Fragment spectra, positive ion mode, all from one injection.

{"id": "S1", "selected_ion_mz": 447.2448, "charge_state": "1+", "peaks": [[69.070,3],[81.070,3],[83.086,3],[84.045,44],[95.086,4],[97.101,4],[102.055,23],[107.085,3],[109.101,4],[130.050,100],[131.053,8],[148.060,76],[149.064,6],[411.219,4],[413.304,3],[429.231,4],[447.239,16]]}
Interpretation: By mass alone: 148.060 C5H10NO4+, 130.050 C5H8NO3+, 102.055 C4H8NO2+, 84.045 C4H6NO+. It comes off at 5.0 min.

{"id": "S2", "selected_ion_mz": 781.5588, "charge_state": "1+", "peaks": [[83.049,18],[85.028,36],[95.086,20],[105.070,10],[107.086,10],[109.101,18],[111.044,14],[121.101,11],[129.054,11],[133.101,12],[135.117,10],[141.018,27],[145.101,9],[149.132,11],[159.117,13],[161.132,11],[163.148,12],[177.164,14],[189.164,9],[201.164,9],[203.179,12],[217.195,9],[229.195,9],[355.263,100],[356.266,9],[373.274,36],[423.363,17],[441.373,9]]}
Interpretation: Ion formula probably C48H77O8+. A better scan would help confirm this. It comes off at 5.0 min.
Annotated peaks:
- m/z 83.049 C5H7O+
- m/z 85.028 C4H5O2+
- m/z 95.086 C7H11+
- m/z 105.070 C8H9+
- m/z 107.086 C8H11+
- m/z 109.101 C8H13+
- m/z 111.044 C6H7O2+
- m/z 121.101 C9H13+
- m/z 129.054 C6H9O3+
- m/z 133.101 C10H13+
- m/z 135.117 C10H15+
- m/z 141.018 C6H5O4+
- m/z 145.101 C11H13+
- m/z 149.132 C11H17+
- m/z 159.117 C12H15+
- m/z 161.132 C12H17+
- m/z 163.148 C12H19+
- m/z 177.164 C13H21+
- m/z 189.164 C14H21+
- m/z 201.164 C15H21+
- m/z 203.179 C15H23+
- m/z 217.195 C16H25+
- m/z 229.195 C17H25+
- m/z 355.263 C24H35O2+
- m/z 373.274 C24H37O3+
- m/z 423.363 C30H47O+
- m/z 441.373 C30H49O2+

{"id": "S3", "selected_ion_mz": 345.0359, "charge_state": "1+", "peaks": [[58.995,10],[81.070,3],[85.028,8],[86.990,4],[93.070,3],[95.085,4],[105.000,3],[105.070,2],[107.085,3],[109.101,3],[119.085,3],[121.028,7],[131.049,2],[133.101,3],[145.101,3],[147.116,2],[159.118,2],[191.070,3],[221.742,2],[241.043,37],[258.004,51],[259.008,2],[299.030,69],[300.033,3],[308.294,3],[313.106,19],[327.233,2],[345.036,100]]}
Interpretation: Ion C16H13N2O3S2+, likely [M+H]+ of C16H12N2O3S2; structure open. It comes off at 5.0 min.
Annotated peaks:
- m/z 58.995 C2H3S+
- m/z 85.028 C4H5O2+
- m/z 86.990 C3H3OS+
- m/z 121.028 C7H5O2+
- m/z 241.043 C13H9N2OS+
- m/z 258.004 C13H8NOS2+ (loss of C3H5NO2)
- m/z 299.030 C15H11N2OS2+ (loss of CH2O2)
- m/z 345.036 precursor
Possible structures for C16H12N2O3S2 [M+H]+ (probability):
- O=C(O)C1CSC(C2=NC3=CC(C=c4cc(O)ccc4=C3)S2)=N1 0.08
- COc1ccc2c(ccc3nc(C4=NC(C(=O)O)CS4)sc32)c1 (in silico) 0.05
- something else 0.87

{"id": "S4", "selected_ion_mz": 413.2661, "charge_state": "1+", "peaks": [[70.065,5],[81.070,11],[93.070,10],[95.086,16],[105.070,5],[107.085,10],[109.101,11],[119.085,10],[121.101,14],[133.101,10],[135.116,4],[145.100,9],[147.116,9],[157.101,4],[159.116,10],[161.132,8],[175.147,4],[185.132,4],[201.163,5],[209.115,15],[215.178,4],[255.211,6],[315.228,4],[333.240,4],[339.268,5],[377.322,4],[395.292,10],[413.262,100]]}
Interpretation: By mass alone: 161.132 C12H17+, 159.116 C12H15+, 157.101 C12H13+, 135.116 C10H15+, 133.101 C10H13+, 121.101 C9H13+, 119.085 C9H11+, 109.101 C8H13+, 107.085 C8H11+, 105.070 C8H9+, 95.086 C7H11+, 93.070 C7H9+, 81.070 C6H9+, 70.065 C4H8N+. It comes off at 5.2 min.

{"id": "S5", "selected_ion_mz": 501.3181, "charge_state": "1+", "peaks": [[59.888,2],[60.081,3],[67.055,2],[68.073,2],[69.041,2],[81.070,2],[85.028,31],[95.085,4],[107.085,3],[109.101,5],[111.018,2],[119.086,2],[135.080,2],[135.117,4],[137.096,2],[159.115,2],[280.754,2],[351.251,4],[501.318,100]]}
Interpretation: Ion formula probably C28H46NaO6+. It comes off at 5.2 min.
Annotated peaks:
- m/z 67.055 C5H7+
- m/z 81.070 C6H9+
- m/z 85.028 C4H5O2+
- m/z 95.085 C7H11+
- m/z 107.085 C8H11+
- m/z 109.101 C8H13+
- m/z 119.086 C9H11+
- m/z 135.080 C9H11O+
- m/z 135.117 C10H15+
- m/z 137.096 C9H13O+
- m/z 351.251 C19H36NaO4+
- m/z 501.318 precursor

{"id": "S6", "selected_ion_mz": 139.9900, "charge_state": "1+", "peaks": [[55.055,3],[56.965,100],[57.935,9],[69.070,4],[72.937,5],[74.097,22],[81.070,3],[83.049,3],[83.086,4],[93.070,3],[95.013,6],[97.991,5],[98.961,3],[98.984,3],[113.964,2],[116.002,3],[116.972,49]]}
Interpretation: Reads as inorganic or metal-containing ion. It comes off at 5.2 min.

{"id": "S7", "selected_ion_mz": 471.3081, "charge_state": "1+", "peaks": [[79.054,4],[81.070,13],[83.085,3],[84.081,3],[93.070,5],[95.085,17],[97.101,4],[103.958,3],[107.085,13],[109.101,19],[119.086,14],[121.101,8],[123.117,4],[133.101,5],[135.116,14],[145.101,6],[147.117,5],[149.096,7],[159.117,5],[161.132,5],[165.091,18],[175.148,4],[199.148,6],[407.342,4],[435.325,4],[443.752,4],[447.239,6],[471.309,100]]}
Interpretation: By mass alone: 161.132 C12H17+, 159.117 C12H15+, 149.096 C10H13O+, 147.117 C11H15+, 145.101 C11H13+, 135.116 C10H15+, 133.101 C10H13+, 123.117 C9H15+, 121.101 C9H13+, 119.086 C9H11+, 109.101 C8H13+, 107.085 C8H11+, 97.101 C7H13+, 95.085 C7H11+, 93.070 C7H9+, 84.081 C5H10N+, 83.085 C6H11+, 81.070 C6H9+, 79.054 C6H7+. It comes off at 5.2 min.

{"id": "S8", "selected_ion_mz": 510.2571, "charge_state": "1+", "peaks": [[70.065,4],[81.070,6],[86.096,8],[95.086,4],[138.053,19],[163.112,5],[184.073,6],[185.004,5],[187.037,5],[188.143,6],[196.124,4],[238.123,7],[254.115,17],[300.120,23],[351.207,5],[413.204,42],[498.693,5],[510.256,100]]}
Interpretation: Ion C26H37N3NaO6+, likely [M+Na]+ of C26H37N3O6; structure open. It comes off at 5.2 min.
Annotated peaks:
- m/z 70.065 C4H8N+
- m/z 81.070 C6H9+
- m/z 86.096 C5H12N+
- m/z 95.086 C7H11+
- m/z 138.053 C5H9NNaO2+
- m/z 163.112 C11H15O+
- m/z 184.073 C10H11NNaO+
- m/z 187.037 C9H8NaO3+
- m/z 188.143 C13H18N+
- m/z 196.124 C15H16+•
- m/z 238.123 C16H16NO+
- m/z 254.115 C14H17NNaO2+
- m/z 351.207 C22H27N2O2+
- m/z 413.204 C21H30N2NaO5+ (loss of C5H7NO)
- m/z 510.256 precursor

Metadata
Organism: Homo sapiens
MS platform: Q Exactive
Preparation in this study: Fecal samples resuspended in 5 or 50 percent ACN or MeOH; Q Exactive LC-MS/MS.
Sample metadata: extract: 50% methanol; material: feces
Project: Fecal characterization test dataset
